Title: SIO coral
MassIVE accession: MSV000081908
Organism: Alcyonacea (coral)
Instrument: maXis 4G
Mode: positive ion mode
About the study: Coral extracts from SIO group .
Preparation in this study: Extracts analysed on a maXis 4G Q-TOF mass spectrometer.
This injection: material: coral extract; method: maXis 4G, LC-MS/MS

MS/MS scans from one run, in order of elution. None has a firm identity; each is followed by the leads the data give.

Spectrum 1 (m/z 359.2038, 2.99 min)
(93.0714, 5)
(96.1133, 6)
(105.0695, 8) <C8H9+>
(111.0448, 6)
(121.0891, 4)
(128.0638, 7)
(139.0415, 6)
(143.0883, 9)
(145.0957, 6)
(177.0879, 100) <C7H9N6+>
(178.0891, 6)
(204.0376, 6)
(207.0977, 54) <C7H15N2O5+>
(208.1030, 6)
(211.1127, 6)
(219.0387, 6)
(219.1094, 6)
(225.1086, 6) <C8H13N6O2+>
(249.1334, 5) <C12H17N4O2+>
(283.1507, 20) <C11H19N6O3+ (loss of C3H8O2)>
(357.1463, 5)
(357.1968, 5)
Assignment: Ion formula C14H27N6O5+; adduct and structure open. Class: Organonitrogen compounds.
Candidates for C14H28N6O6 [M+H-H2O]+, with the chance of each: COCN(CO)c1nc(N(COC)COC)nc(N(COC)COC)n1 (0.30) | something else (0.70)

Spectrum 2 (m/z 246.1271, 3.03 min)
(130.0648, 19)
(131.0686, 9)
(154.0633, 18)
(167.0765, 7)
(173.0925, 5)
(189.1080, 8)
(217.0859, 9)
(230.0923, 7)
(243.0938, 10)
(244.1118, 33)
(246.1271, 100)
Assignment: Ion formula C18H16N+; adduct and structure open.

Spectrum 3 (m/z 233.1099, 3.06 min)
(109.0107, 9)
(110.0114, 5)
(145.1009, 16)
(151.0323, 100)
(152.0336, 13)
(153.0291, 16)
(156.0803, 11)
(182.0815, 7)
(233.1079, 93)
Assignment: Candidate ion formulas, none certain: C13H17N2S+ 0.89. Top candidate: [M+H]+ of C13H16N2S. Under C13H17N2S+: main product ions: 156.0803 C11H10N+, 151.0323 C7H7N2S+, 145.1009 C11H13+, 109.0107 C6H5S+.

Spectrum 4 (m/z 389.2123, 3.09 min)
(177.0876, 100) <C7H9N6+>
(178.0916, 11)
(181.1153, 2)
(207.0974, 38)
(208.1007, 5)
(244.1128, 2)
(253.1396, 5)
(254.1476, 2)
(283.1491, 53) <C11H19N6O3+>
(284.1530, 5)
(301.1237, 3)
(301.1592, 8)
(359.2015, 4) <C14H27N6O5+ (loss of CH2O)>
(377.2112, 4)
Assignment: Likely formula C15H28N6O6 ([M+H]+, ion C15H29N6O6+).
Candidates for C15H28N6O6 [M+H]+, with the chance of each: COCN(COC)c1nc(N(COC)COC)nc(N2COC(C)OC2)n1 (0.10) | COCN(COC)c1nc(N(COC)COC)nc(N(COC)C(C)=O)n1 (in silico) (0.03) | something else (0.87)

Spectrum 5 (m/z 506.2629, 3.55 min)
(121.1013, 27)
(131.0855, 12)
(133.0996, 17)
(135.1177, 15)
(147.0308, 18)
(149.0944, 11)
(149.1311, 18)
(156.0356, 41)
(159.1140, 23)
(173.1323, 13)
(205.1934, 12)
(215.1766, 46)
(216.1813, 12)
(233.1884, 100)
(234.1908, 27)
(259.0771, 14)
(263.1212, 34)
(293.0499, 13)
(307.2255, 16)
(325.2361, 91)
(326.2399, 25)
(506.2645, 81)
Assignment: Small ions: 173.1323 C13H17+, 131.0855 C10H11+, 121.1013 C9H13+.

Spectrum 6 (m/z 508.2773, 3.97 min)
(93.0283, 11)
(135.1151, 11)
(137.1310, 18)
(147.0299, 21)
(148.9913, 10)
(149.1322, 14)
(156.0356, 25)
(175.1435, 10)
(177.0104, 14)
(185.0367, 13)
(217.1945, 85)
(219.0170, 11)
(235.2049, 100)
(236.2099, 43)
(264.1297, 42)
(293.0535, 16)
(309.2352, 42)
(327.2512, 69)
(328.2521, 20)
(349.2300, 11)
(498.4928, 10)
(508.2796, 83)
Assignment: Small ions: 149.1322 C11H17+.

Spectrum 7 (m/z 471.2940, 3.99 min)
(121.1021, 6)
(123.1169, 8) <C9H15+>
(127.0373, 12)
(131.0831, 6)
(133.0999, 6) <C10H13+>
(135.1167, 6) <C10H15+>
(147.1166, 6) <C11H15+>
(151.1463, 7)
(161.1321, 6) <C12H17+>
(201.0749, 11) <C9H13O5+>
(217.1951, 21) <C16H25+>
(235.2025, 18)
(236.1467, 12)
(236.2098, 9)
(237.1538, 7)
(309.2402, 46) <C19H33O3+>
(310.2465, 12)
(337.2370, 7) <C20H33O4+>
(379.2471, 8) <C22H35O5+ (loss of C3H8O3)>
(453.2848, 15) <C25H41O7+ (loss of H2O)>
(454.2857, 9)
(471.2946, 100) <C25H43O8+ (precursor)>
Assignment: Ion formula probably C25H43O8+.

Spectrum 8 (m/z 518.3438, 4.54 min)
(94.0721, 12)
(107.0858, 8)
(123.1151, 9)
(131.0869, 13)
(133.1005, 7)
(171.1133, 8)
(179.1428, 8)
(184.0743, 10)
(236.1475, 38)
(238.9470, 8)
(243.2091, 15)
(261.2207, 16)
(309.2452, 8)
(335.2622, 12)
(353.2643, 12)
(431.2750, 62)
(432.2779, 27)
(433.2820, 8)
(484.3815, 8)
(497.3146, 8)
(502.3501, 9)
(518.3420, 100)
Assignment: Small ions: 133.1005 C10H13+, 107.0858 C8H11+.

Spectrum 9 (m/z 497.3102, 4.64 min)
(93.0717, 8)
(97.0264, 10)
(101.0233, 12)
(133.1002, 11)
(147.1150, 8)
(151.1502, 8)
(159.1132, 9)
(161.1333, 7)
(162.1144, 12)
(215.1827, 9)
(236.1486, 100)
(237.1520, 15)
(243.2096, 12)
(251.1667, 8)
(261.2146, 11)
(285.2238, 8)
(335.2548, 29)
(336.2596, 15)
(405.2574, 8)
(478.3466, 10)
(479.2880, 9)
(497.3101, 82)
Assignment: Small ions: 133.1002 C10H13+, 101.0233 C4H5O3+.

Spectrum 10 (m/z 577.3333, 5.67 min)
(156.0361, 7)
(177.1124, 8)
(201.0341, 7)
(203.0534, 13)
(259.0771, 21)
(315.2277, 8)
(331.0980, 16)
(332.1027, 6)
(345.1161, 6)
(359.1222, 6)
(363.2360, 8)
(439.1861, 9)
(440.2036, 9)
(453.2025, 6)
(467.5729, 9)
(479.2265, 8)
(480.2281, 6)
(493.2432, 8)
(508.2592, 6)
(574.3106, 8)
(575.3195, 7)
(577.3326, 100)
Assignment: Ion formula probably C30H50NaO9+. This ion alone may not settle the call.

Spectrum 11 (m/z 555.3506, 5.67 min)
(93.0686, 6) <C7H9+>
(121.0993, 16)
(133.1022, 10)
(135.1179, 9)
(147.1170, 14) <C11H15+>
(161.1307, 7)
(173.1298, 7)
(177.1584, 6)
(185.1362, 10)
(189.1638, 13) <C14H21+>
(203.1801, 9)
(205.1935, 6) <C15H25+>
(231.1697, 7)
(259.2029, 8)
(268.1530, 8)
(283.2433, 7)
(301.2519, 21) <C21H33O+>
(302.2556, 13)
(393.2971, 100) <C24H41O4+>
(394.2997, 43)
(395.3053, 11)
(555.3504, 23) <C30H51O9+ (precursor)>
Assignment: Likely formula C30H50O9 ([M+H]+, ion C30H51O9+). A better scan would help confirm this.

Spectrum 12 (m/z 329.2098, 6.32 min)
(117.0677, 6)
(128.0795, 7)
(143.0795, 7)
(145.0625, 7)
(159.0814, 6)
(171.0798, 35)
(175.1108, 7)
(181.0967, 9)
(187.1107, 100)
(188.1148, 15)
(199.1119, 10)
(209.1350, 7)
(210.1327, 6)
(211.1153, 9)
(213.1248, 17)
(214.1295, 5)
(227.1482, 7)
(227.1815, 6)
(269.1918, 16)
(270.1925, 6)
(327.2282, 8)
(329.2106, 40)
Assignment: Candidate ion formulas, none certain: C21H29O3+ 0.23.

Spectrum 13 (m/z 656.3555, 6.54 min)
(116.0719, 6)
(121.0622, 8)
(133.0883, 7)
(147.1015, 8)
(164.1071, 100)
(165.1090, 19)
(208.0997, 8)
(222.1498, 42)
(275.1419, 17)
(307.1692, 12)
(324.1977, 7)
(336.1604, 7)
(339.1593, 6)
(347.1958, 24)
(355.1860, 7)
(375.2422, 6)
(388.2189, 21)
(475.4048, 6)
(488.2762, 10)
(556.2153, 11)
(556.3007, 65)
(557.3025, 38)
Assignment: Small ions: 164.1071 C10H14NO+, 147.1015 C7H15O3+.

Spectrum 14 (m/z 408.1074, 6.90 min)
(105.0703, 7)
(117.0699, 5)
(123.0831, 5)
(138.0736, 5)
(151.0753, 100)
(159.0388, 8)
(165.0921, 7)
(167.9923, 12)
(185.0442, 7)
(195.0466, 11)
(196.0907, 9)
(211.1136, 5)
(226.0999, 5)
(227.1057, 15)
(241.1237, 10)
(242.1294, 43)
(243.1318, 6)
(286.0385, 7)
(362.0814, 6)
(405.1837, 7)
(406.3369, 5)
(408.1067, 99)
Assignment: Small ions: 117.0699 C9H9+, 105.0703 C8H9+.

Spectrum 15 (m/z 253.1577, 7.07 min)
(91.0542, 11) <C7H7+>
(103.0543, 8) <C8H7+>
(117.0701, 9) <C9H9+>
(119.0850, 19) <C9H11+>
(128.0503, 4)
(131.0486, 15) <C9H7O+>
(147.0802, 5) <C10H11O+>
(155.0895, 5)
(158.1010, 5)
(167.0840, 4) <C13H11+ (loss of C5H10O)>
(179.0853, 8) <C14H11+ (loss of C4H10O)>
(182.1037, 8)
(183.0800, 7) <C13H11O+ (loss of C5H10)>
(191.0802, 5)
(192.0966, 7)
(195.0754, 6)
(204.0923, 5)
(205.0924, 6)
(210.1027, 6) <C15H14O+•>
(216.1070, 5)
(225.1265, 21) <C16H17O+ (loss of C2H4)>
(253.1575, 100) <C18H21O+ (precursor)>
Assignment: Ion formula probably C18H21O+.

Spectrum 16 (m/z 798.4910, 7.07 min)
(104.1060, 2)
(124.9977, 3)
(184.0725, 100) <C5H15NO4P+>
(185.0756, 10)
(798.4918, 35) <C42H73NO11P+ (precursor)>
Assignment: Ion formula probably C42H73NO11P+. Class: Glycerophospholipids.

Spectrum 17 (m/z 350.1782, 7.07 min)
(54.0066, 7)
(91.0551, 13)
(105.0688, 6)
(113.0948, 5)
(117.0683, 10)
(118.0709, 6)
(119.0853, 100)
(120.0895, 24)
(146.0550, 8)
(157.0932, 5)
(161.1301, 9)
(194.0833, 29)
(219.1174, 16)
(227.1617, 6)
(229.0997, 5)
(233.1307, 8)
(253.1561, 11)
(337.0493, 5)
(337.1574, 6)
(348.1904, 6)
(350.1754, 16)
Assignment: Small ions: 119.0853 C9H11+, 105.0688 C8H9+.

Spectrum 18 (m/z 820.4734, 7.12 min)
(149.0496, 5)
(249.1519, 6)
(321.1674, 9)
(322.1755, 4)
(337.2414, 5)
(361.1962, 6)
(469.2452, 5) <C26H39NaO4P+>
(481.2358, 5) <C25H38O7P+>
(501.3720, 5)
(523.2501, 6)
(589.2054, 5)
(623.4005, 7)
(637.3424, 10)
(637.4053, 100)
(638.4091, 41)
(639.4140, 11)
(761.4042, 5)
(762.4045, 7)
(817.4667, 7)
(818.4716, 7)
(818.5566, 4)
(820.4717, 48) <C42H72NNaO11P+ (precursor)>
Assignment: Ion formula probably C42H72NNaO11P+.

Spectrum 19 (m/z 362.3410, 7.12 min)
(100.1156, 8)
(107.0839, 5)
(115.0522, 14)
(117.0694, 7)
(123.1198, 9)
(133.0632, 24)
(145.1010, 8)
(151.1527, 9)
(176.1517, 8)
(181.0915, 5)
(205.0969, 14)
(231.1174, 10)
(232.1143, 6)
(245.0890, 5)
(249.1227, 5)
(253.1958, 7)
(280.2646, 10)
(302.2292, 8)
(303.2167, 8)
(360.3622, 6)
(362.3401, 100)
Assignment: Small ions: 145.1010 C11H13+, 117.0694 C9H9+.

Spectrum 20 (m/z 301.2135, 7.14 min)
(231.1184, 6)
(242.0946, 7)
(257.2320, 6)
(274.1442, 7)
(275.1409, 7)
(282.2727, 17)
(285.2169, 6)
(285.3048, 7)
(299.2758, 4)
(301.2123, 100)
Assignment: Ion formula probably C18H30NaO2+. A better scan would help confirm this.

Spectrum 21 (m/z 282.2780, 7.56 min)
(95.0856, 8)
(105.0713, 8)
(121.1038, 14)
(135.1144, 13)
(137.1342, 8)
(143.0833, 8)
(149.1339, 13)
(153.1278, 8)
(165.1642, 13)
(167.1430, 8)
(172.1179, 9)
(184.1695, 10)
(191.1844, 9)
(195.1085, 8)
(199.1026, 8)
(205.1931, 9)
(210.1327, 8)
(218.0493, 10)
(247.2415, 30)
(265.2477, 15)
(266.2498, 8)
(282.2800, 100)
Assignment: Likely the lipid FA 18:1 amide (C18H35NO, [M+H]+).

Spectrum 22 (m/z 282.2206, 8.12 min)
(91.0623, 9)
(95.0766, 9)
(105.0668, 8)
(106.0650, 6) <C7H8N+>
(109.1006, 5) <C8H13+>
(111.1149, 6)
(123.1183, 8)
(128.0569, 10)
(133.0916, 10)
(134.0442, 7)
(134.0967, 91) <C9H12N+>
(135.0987, 12)
(136.1053, 9)
(143.0843, 12) <C11H11+>
(147.1153, 6)
(150.0309, 9)
(159.1210, 8)
(210.1285, 13)
(211.1331, 12)
(263.2310, 7)
(282.2208, 100) <C20H28N+ (precursor)>
Assignment: [M+H]+ of C20H27N, probably DBDPA, CC(C)(C)c1ccc(Nc2ccc(C(C)(C)C)cc2)cc1.
Candidates for C20H27N [M+H]+, with the chance of each: DBDPA, CC(C)(C)c1ccc(Nc2ccc(C(C)(C)C)cc2)cc1 (0.83) | something else (0.17)
